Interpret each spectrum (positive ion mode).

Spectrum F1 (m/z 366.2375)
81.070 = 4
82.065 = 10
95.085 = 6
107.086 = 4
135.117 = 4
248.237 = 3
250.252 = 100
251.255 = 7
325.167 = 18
Fragments with one fitting formula: 95.085 C7H11+, 82.065 C5H8N+. Eluted at 2153 s.

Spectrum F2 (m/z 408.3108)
185.132 = 4
213.163 = 6 C16H21+
227.139 = 3
319.239 = 8
337.251 = 41 C24H33O+ loss of H9NO3
355.262 = 100 C24H35O2+ loss of 2 H2O + NH3
356.266 = 3
373.272 = 26 C24H37O3+ loss of H2O + NH3
374.277 = 5
Likely 7alpha-hydroxy-3-oxo-5beta-cholan-24-oate, CC(CCC(=O)O)C1CCC2C3C(O)CC4CC(=O)CCC4(C)C3CCC12C or a close isomer (C24H38O4, [M+NH4]+). Class: Steroids and steroid derivatives. Eluted at 2157 s.
Possible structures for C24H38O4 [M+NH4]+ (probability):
  12alpha-hydroxy-3-oxo-5beta-cholan-24-oate, CC(CCC(=O)O)C1CCC2C3CCC4CC(=O)CCC4(C)C3CC(O)C12C 0.28
  7alpha-hydroxy-3-oxo-5beta-cholan-24-oate, CC(CCC(=O)O)C1CCC2C3C(O)CC4CC(=O)CCC4(C)C3CCC12C 0.21
  CC(CCC(=O)O)C1CCC2C3CC(=O)C4CC(O)CCC4(C)C3CCC12C 0.03
  none of these 0.48

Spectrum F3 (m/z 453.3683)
95.084 = 9
97.102 = 9
121.098 = 9
123.081 = 6 C8H11O+
129.069 = 8 C10H9+
165.125 = 8
169.155 = 5
177.159 = 6 C8H21N2O2+
208.168 = 5
209.199 = 11
210.184 = 100 C13H24NO+
227.211 = 44 C13H27N2O+
228.216 = 5
371.290 = 5 C20H39N2O4+ loss of C6H10
417.165 = 5
417.348 = 5 C26H45N2O2+ loss of 2 H2O
418.328 = 10
435.355 = 14 C26H47N2O3+ loss of H2O
Best ion formula, uncertain: C26H49N2O4+. Eluted at 2159 s.

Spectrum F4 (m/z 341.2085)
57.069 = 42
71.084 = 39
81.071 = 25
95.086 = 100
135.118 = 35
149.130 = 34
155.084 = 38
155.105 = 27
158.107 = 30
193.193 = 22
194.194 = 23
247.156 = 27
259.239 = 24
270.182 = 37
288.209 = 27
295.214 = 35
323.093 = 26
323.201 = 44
Fragments with one fitting formula: 95.086 C7H11+, 57.069 C4H9+. Eluted at 2163 s.

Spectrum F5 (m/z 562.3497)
86.096 = 10 C5H12N+
104.107 = 100 C5H14NO+
146.981 = 4
379.279 = 4
503.274 = 80 C23H45NaO8P+ loss of C3H9N
504.277 = 6
562.347 = 78 C26H54NNaO8P+ precursor
Tentatively the lipid LPC 18:0;O (C26H54NO8P, [M+Na]+). Eluted at 2170 s.

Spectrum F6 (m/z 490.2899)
57.070 = 3
86.097 = 28 C5H12N+
146.981 = 62 C2H5NaO4P+
285.242 = 33 C17H33O3+
431.216 = 100 C19H37NaO7P+ loss of C3H9N
432.221 = 5
490.289 = 62 C22H46NNaO7P+ precursor
Tentatively the lipid LPC 14:0 (C22H46NO7P, [M+Na]+). Eluted at 2178 s.

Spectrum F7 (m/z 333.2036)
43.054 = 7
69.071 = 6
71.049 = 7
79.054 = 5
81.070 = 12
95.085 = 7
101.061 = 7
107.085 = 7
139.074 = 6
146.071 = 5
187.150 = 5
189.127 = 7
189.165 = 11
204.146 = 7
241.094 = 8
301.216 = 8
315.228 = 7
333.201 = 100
Fragments with one fitting formula: 146.071 C8H8N3+, 107.085 C8H11+, 95.085 C7H11+, 81.070 C6H9+, 79.054 C6H7+, 43.054 C3H7+. Eluted at 2185 s.

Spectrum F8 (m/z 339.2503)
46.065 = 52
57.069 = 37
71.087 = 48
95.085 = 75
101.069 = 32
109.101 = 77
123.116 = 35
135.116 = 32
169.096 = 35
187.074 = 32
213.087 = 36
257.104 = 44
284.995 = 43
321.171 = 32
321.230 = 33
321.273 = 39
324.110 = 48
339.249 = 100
[M+Na]+ of C18H36O4; a weak lead is 9,10-Dihydroxystearic acid, CCCCCCCCC(O)C(O)CCCCCCCC(=O)O or something close to it. Eluted at 2186 s.

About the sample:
Organism or sample type: Homo sapiens
MS platform: 6545 Q-TOF LC/MS
Data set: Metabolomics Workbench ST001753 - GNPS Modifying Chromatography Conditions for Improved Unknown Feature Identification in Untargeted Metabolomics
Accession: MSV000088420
